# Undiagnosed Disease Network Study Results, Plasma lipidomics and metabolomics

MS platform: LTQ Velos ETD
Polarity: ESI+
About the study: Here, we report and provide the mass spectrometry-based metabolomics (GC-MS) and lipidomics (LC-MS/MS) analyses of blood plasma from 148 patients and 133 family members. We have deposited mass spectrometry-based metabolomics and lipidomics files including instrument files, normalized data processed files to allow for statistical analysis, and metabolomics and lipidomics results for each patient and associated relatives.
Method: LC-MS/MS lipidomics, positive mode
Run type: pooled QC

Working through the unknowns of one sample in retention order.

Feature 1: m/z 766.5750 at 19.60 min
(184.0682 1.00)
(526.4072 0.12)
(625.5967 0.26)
The ion is C44H81NO7P+. Some main peaks are unassigned, so the spectrum may be mixed.

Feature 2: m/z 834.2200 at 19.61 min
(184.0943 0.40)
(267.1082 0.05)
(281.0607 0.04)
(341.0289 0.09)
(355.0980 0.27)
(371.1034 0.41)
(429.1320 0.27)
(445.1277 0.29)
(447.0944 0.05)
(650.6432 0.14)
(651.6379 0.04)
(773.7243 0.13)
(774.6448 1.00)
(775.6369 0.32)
Reads as siloxane background ion. A better scan would help confirm this. Estimated probability 0.93.

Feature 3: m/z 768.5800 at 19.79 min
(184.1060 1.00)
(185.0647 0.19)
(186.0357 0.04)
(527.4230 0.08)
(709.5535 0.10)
Best ion formula, uncertain: C44H81NO7P+. What was isolated is the M+2 isotope of that ion.

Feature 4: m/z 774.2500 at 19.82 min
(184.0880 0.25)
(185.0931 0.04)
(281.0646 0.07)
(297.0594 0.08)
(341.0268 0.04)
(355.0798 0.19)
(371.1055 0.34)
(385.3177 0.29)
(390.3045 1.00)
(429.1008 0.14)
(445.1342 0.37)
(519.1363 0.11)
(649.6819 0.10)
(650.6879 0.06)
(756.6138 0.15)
Reads as siloxane background ion. A better scan would help confirm this. Estimated probability 0.91.

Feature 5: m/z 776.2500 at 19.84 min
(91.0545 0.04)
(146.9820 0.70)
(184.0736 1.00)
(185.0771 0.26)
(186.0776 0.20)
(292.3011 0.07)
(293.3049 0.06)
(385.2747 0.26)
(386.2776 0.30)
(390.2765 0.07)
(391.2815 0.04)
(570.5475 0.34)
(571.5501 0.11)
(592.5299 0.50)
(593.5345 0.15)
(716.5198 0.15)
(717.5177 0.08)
Reads as siloxane background ion. A better scan would help confirm this. Estimated probability 0.93.

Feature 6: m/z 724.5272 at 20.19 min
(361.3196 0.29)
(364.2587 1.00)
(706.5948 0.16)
Best ion formula, uncertain: C41H75NO7P+. A better scan would help confirm this.

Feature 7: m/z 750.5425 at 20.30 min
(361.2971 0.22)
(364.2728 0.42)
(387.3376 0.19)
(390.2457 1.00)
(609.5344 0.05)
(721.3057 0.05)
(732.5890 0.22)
Best ion formula, uncertain: C43H77NO7P+. Estimated probability 0.72.

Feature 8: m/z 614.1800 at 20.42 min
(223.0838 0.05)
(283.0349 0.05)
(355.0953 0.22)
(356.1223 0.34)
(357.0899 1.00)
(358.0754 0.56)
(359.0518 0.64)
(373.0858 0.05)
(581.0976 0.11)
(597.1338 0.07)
Ranked ion formulas (unconfirmed): C29H32N3O10S+ (score 0.10, explains 88%).

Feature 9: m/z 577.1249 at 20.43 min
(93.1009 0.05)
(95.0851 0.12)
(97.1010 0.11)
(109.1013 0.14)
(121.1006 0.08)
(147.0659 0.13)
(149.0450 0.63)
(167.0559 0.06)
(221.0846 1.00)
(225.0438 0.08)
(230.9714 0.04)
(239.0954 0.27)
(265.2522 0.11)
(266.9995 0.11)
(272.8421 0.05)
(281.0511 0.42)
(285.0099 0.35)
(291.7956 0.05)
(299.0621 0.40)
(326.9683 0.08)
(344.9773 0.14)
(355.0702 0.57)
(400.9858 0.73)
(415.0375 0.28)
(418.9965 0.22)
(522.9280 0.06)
Fragments with one fitting formula: 121.1006 C9H13+, 109.1013 C8H13+, 97.1010 C7H13+, 95.0851 C7H11+.

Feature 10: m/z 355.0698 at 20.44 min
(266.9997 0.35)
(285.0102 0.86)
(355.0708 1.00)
Reads as siloxane background ion. Estimated probability 0.95.

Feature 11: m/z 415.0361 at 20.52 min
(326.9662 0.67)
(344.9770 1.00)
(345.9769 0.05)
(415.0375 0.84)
Reads as inorganic or metal-containing ion. Estimated probability 0.80.

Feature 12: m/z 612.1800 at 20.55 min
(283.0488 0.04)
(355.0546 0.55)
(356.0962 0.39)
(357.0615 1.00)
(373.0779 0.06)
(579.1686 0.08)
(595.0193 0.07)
Reads as siloxane background ion. A better scan would help confirm this. Estimated probability 0.93.

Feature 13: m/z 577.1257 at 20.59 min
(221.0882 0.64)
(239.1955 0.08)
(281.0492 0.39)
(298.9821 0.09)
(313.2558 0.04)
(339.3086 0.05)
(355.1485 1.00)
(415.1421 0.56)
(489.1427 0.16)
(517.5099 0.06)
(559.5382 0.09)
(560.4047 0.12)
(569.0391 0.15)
Reads as siloxane background ion. A better scan would help confirm this. Estimated probability 0.93.

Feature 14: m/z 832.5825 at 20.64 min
(146.9821 0.38) C2H5NaO4P+
(341.3059 0.07) C21H41O3+
(489.2382 0.05) C25H39NaO6P+
(627.5358 0.16)
(649.5178 1.00)
(773.5102 0.17) C43H75NaO8P+ (loss of C3H9N)
(832.5829 0.04) C46H84NNaO8P+ (precursor)
A weak lead: PC 38:4, C46H84NO8P, [M+Na]+. Estimated probability 0.50.

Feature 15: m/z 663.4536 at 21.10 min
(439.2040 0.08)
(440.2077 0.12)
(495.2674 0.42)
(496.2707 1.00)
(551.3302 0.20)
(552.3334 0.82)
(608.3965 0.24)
[M+H]+ of C42H63O4P, probably Tris(2,4-di-tert-butylphenyl)phosphate, CC(C)(C)c1ccc(OP(=O)(Oc2ccc(C(C)(C)C)cc2C(C)(C)C)Oc2ccc(C(C)(C)C)cc2C(C)(C)C)c(C(C)(C)C)c1.

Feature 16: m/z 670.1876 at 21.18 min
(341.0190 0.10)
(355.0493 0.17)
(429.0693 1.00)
Reads as siloxane background ion. A better scan would help confirm this. Estimated probability 0.93.
